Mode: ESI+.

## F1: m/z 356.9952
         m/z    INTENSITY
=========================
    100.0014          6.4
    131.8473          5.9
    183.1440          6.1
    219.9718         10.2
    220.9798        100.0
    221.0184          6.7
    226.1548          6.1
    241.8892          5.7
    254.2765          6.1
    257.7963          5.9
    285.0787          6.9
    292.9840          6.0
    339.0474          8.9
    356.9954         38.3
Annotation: Reads as inorganic or metal-containing ion. Confidence 0.80.

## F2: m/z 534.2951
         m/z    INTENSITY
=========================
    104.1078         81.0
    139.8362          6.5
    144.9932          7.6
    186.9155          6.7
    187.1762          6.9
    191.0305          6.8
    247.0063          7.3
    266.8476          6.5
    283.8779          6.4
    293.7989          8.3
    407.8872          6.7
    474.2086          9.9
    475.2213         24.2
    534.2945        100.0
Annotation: Tentatively the lipid LPC 16:0 (C24H50NO7P, [M+K]+). Confidence 0.67.
Peaks:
  104.1078: C5H14NO+
  475.2213: C21H41KO7P+ (C3H9N lost)
  534.2945: C24H50KNO7P+ (precursor)

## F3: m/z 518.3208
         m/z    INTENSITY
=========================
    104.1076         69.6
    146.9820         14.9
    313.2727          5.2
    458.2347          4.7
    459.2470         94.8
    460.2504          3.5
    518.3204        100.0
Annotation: Likely the lipid LPC 16:0 (C24H50NO7P, [M+Na]+). Confidence 0.70.
Peaks:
  104.1076: C5H14NO+
  146.9820: C2H5NaO4P+
  459.2470: C21H41NaO7P+ (C3H9N lost)
  518.3204: C24H50NNaO7P+ (precursor)

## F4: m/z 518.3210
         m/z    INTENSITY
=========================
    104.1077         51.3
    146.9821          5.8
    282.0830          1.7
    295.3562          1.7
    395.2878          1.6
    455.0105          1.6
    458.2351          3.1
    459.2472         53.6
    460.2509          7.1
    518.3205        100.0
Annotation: Tentatively the lipid LPC 16:0 (C24H50NO7P, [M+Na]+). Confidence 0.69.
Peaks:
  104.1077: C5H14NO+
  146.9821: C2H5NaO4P+
  459.2472: C21H41NaO7P+ (C3H9N lost)
  518.3205: C24H50NNaO7P+ (precursor)

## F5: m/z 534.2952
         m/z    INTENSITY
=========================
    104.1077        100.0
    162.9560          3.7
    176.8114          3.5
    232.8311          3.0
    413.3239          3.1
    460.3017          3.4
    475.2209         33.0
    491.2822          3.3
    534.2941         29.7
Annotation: Likely the lipid LPC 16:0 (C24H50NO7P, [M+K]+). Confidence 0.76.
Peaks:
  104.1077: C5H14NO+
  475.2209: C21H41KO7P+ (C3H9N lost)
  534.2941: C24H50KNO7P+ (precursor)

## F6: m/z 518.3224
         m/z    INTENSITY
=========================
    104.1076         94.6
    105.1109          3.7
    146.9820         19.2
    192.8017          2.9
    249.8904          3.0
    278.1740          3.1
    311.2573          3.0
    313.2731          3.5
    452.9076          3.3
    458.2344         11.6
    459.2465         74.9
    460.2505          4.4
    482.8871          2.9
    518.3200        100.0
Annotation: Tentatively the lipid LPC 16:0 (C24H50NO7P, [M+Na]+). Confidence 0.70.
Peaks:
  104.1076: C5H14NO+
  146.9820: C2H5NaO4P+
  518.3200: C24H50NNaO7P+ (precursor)

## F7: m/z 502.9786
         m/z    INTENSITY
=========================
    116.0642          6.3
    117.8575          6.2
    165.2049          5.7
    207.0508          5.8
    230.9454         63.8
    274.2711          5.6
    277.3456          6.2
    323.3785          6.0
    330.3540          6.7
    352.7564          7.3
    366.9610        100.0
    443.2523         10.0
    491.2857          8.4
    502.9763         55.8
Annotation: Reads as inorganic or metal-containing ion. Confidence 0.80.

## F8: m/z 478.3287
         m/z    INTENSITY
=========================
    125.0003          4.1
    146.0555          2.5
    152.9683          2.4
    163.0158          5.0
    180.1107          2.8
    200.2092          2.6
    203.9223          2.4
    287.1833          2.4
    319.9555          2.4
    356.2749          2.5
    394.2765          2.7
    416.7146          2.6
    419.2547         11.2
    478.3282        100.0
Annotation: Best ion formula, uncertain: C24H49NO6P+.

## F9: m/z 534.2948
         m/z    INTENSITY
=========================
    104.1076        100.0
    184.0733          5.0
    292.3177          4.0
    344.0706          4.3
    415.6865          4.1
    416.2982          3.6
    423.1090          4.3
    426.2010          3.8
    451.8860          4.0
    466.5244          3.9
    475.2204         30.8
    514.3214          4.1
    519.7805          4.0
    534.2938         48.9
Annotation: Likely the lipid LPC 16:0 (C24H50NO7P, [M+K]+). Confidence 0.90.
Peaks:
  104.1076: C5H14NO+
  534.2938: C24H50KNO7P+ (precursor)

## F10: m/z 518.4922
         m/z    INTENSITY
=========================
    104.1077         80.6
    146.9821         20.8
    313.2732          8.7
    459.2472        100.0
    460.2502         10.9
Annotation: Best ion formula, uncertain: C34H64NO2+. The call may need more than this one scan.

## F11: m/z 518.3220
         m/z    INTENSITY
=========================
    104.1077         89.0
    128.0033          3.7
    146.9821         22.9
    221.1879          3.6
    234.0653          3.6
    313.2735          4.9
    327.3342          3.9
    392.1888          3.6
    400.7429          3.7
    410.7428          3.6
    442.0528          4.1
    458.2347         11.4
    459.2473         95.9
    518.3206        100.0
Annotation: Tentatively the lipid LPC 16:0 (C24H50NO7P, [M+Na]+). Confidence 0.70.
Peaks:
  104.1077: C5H14NO+
  146.9821: C2H5NaO4P+
  313.2735: C19H37O3+
  459.2473: C21H41NaO7P+ (C3H9N lost)
  518.3206: C24H50NNaO7P+ (precursor)

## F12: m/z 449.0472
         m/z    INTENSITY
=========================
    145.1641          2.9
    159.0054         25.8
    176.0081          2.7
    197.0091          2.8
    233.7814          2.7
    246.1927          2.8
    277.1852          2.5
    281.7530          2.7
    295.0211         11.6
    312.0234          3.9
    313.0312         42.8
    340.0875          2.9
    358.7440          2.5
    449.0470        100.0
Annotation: Candidate ion formulas, none certain: C21H14NaO10+ 0.13.

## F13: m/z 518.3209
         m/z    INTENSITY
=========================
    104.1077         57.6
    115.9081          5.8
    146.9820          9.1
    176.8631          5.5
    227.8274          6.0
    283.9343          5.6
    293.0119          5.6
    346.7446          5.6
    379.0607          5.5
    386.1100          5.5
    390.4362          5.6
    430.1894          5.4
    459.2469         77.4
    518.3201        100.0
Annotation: Likely the lipid LPC 16:0 (C24H50NO7P, [M+Na]+). Confidence 0.74.
Peaks:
  104.1077: C5H14NO+
  146.9820: C2H5NaO4P+
  459.2469: C21H41NaO7P+ (C3H9N lost)
  518.3201: C24H50NNaO7P+ (precursor)

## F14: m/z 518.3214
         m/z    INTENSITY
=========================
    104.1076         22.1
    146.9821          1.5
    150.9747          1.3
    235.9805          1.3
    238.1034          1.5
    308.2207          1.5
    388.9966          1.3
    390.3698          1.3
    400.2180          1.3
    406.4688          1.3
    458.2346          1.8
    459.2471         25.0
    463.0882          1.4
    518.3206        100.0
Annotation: Tentatively the lipid LPC 16:0 (C24H50NO7P, [M+Na]+). Confidence 0.69.
Peaks:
  104.1076: C5H14NO+
  146.9821: C2H5NaO4P+
  459.2471: C21H41NaO7P+ (C3H9N lost)
  518.3206: C24H50NNaO7P+ (precursor)

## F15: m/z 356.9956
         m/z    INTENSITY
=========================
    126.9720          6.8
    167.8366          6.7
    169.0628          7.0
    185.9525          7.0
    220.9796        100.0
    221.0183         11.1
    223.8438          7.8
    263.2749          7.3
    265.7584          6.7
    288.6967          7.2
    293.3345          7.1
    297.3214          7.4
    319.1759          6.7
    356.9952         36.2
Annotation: Reads as inorganic or metal-containing ion. Confidence 0.65.

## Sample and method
Source: Bathymodiolus puteoserpentis
Study design: On-tissue MALDI imaging MS/MS of cryosections from the deep-sea mussel Bathymodiolus puteoserpentis and its intracellular symbiotic bacteria. The assay supports annotation of host and symbiont metabolites within the metaFISH spatial metabolomics pipeline. No treatment groups are compared.
Method: AP-MALDI imaging, DHB matrix, positive mode
Title: MetaboLights MTBLS805 - GNPS Spatial metabolomics of in situ, host-microbe interactions (On-tissue MALDI imaging MS/MS assay)
